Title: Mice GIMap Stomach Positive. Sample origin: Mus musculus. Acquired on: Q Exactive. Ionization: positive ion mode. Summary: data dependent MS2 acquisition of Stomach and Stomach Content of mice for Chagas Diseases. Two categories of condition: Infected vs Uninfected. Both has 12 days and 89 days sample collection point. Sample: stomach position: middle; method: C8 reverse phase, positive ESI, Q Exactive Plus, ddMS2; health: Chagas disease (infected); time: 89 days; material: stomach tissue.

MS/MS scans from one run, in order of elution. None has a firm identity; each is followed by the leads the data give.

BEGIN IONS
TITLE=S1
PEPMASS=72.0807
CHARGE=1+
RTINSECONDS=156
72.081 100 C4H10N+ (precursor)
55.055 51 C4H7+ (NH3 lost)
57.058 16
56.050 2
53.039 2
55.018 1
END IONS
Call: The ion is C4H10N+. May be an in-source fragment. (p = 1.00)

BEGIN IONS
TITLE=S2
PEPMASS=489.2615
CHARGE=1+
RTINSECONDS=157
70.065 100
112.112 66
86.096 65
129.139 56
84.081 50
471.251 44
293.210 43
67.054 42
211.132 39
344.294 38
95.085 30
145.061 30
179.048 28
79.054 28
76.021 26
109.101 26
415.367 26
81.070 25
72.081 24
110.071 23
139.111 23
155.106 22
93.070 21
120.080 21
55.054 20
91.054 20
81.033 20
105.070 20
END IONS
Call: Neutral losses: H2O to 471.251. Fragments with one fitting formula: 145.061 C5H9N2O3+, 139.111 C9H15O+, 129.139 C7H17N2+, 120.080 C8H10N+, 112.112 C7H14N+, 110.071 C5H8N3+, 109.101 C8H13+, 105.070 C8H9+, 95.085 C7H11+, 93.070 C7H9+, 91.054 C7H7+, 86.096 C5H12N+, 84.081 C5H10N+, 81.070 C6H9+, 81.033 C5H5O+, 79.054 C6H7+, 72.081 C4H10N+, 70.065 C4H8N+, 67.054 C5H7+, 55.054 C4H7+. Ranked ion formulas (unconfirmed): C23H41N2O7S+, score 0.39.

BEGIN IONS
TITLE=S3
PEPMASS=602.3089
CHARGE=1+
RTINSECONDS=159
76.021 100 C2H6NS+
179.048 77
162.022 39 C5H8NO3S+
308.090 29
116.016 28 C4H6NOS+
473.268 27 C23H41N2O6S+ (C5H7NO3 lost)
277.216 26 C18H29O2+
97.101 24 C7H13+
55.054 22 C4H7+
58.995 20 C2H3S+
455.257 19 C23H39N2O5S+ (C5H9NO4 lost)
125.096 19 C8H13O+
84.044 19 C4H6NO+
295.226 18 C18H31O3+
144.011 18 C5H6NO2S+
370.240 17 C20H36NO3S+
142.032 17 C6H8NOS+
71.085 16 C5H11+
83.085 15 C6H11+
130.050 15 C5H8NO3+
233.058 15 C8H13N2O4S+
67.054 14 C5H7+
81.070 14 C6H9+
79.054 12 C6H7+
107.085 10 C8H11+
70.065 10 C4H8N+
93.070 10 C7H9+
86.096 9 C5H12N+
END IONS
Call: Ion C28H48N3O9S+, likely [M+H]+ of C28H47N3O9S; structure open. Likely class: Carboxylic acids and derivatives. (p = 0.83)

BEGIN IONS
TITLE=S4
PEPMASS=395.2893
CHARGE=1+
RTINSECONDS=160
70.065 100 C4H8N+
377.279 92 C22H37N2O3+ (H2O lost)
395.291 68 C22H39N2O4+ (precursor)
177.054 60 C10H9O3+
67.054 40 C5H7+
359.269 40 C22H35N2O2+ (2 H2O lost)
81.070 36 C6H9+
145.028 33 C9H5O2+
87.092 30 C4H11N2+
69.070 17 C5H9+
330.242 17 C21H32NO2+ (CH7NO2 lost)
93.070 16 C7H9+
91.054 16 C7H7+
95.086 15 C7H11+
147.080 14 C10H11O+
117.033 14 C8H5O+
219.149 13 C13H19N2O+ (C9H20O3 lost)
88.076 13 C4H10NO+
119.085 13 C9H11+
131.049 13 C9H7O+
105.070 12 C8H9+
79.054 12 C6H7+
86.096 11 C5H12N+
109.101 11 C8H13+
129.070 10 C10H9+
157.101 10 C12H13+
120.081 10 C8H10N+
133.101 9 C10H13+
END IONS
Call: Tentative composition C22H39N2O4+. (p = 0.89)

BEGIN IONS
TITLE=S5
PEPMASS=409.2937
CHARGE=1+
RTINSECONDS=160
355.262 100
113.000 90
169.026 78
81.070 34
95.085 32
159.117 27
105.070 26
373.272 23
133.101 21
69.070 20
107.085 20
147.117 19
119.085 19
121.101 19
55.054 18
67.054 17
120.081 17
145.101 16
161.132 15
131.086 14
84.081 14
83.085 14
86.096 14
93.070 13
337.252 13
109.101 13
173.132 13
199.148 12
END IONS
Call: Neutral losses: 2 H2O to 373.272, 3 H2O to 355.262. Fragments with one fitting formula: 173.132 C13H17+, 161.132 C12H17+, 159.117 C12H15+, 147.117 C11H15+, 145.101 C11H13+, 133.101 C10H13+, 131.086 C10H11+, 121.101 C9H13+, 120.081 C8H10N+, 119.085 C9H11+, 109.101 C8H13+, 107.085 C8H11+, 105.070 C8H9+, 95.085 C7H11+, 93.070 C7H9+, 86.096 C5H12N+, 84.081 C5H10N+, 83.085 C6H11+, 81.070 C6H9+, 69.070 C5H9+, 67.054 C5H7+, 55.054 C4H7+.

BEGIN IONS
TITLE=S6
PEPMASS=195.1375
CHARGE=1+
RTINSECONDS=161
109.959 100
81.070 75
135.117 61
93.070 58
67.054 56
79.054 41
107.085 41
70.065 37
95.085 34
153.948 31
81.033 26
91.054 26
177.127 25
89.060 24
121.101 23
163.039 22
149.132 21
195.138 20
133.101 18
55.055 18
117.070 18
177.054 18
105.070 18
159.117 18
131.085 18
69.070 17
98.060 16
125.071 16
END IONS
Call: Neutral losses: H2O to 177.127, 2 H2O to 159.117, CH2O2 to 149.132, C2H4O2 to 135.117. Fragments with one fitting formula: 149.132 C11H17+, 135.117 C10H15+, 133.101 C10H13+, 125.071 C6H9N2O+, 121.101 C9H13+, 107.085 C8H11+, 105.070 C8H9+, 95.085 C7H11+, 93.070 C7H9+, 91.054 C7H7+, 89.060 C4H9O2+, 81.070 C6H9+, 81.033 C5H5O+, 79.054 C6H7+, 69.070 C5H9+, 67.054 C5H7+, 55.055 C4H7+.

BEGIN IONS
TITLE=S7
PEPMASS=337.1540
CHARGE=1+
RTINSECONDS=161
177.054 100 C10H9O3+ (C10H12N2 lost)
145.028 46 C9H5O2+ (C11H16N2O lost)
117.033 18 C8H5O+
319.242 9
144.081 8 C10H10N+ (C10H11NO3 lost)
149.059 7 C9H9O2+ (C11H12N2O lost)
209.132 7 C16H17+ (C4H4N2O3 lost)
159.116 6 C12H15+ (C8H6N2O3 lost)
81.070 5 C6H9+
89.038 4 C7H5+
95.085 4 C7H11+
186.055 4
93.070 4
105.070 4
227.143 3
145.101 3
123.080 3
67.054 3
119.085 3
107.085 3
223.148 3
157.101 3
91.054 3
131.085 3
173.132 3
143.085 2
185.132 2
183.116 2
END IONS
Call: Tentatively COc1cc(C=CC(=O)NCCc2c[nH]c3ccccc23)ccc1O (C20H20N2O3, [M+H]+). (p = 0.57).
Candidates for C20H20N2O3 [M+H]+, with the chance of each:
COc1cc(C=CC(=O)NCCc2c[nH]c3ccccc23)ccc1O: 57%
something else: 43%

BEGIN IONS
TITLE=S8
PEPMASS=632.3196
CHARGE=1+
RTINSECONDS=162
67.054 100 C5H7+
109.101 97 C8H13+
307.226 75 C19H31O3+
155.106 72 C9H15O2+
225.148 62 C13H21O3+
308.091 61
193.122 55 C12H17O2+
76.021 53 C2H6NS+
179.048 51
81.033 48 C5H5O+
173.117 48 C9H17O3+
187.133 47 C10H19O3+
145.061 45 C5H9N2O3+
81.070 41 C6H9+
95.085 39 C7H11+
95.049 32 C6H7O+
55.054 31 C4H7+
162.022 30 C5H8NO3S+
83.085 29 C6H11+
293.211 29 C18H29O3+
139.112 28 C9H15O+
93.070 26 C7H9+
91.054 26 C7H7+
83.049 25 C5H7O+
79.054 24 C6H7+
119.085 22 C9H11+
151.111 19 C10H15O+
105.070 18 C8H9+
END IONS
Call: Ion C29H50N3O10S+, likely [M+H]+ of C29H49N3O10S; structure open. (p = 0.72).
Candidates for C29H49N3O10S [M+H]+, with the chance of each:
CCCCCC(O)C(C=CC(=O)CCCCCCCC(=O)OC)SCC(NC(=O)CCC(N)C(=O)O)C(=O)NCC(=O)O (in silico): 7%
CCC=CCC=CC(SCC(NC(=O)CCC(N)C(=O)O)C(=O)NCC(=O)O)C(O)C(O)CCCCCCCC(=O)OC (in silico): 3%
something else: 90%
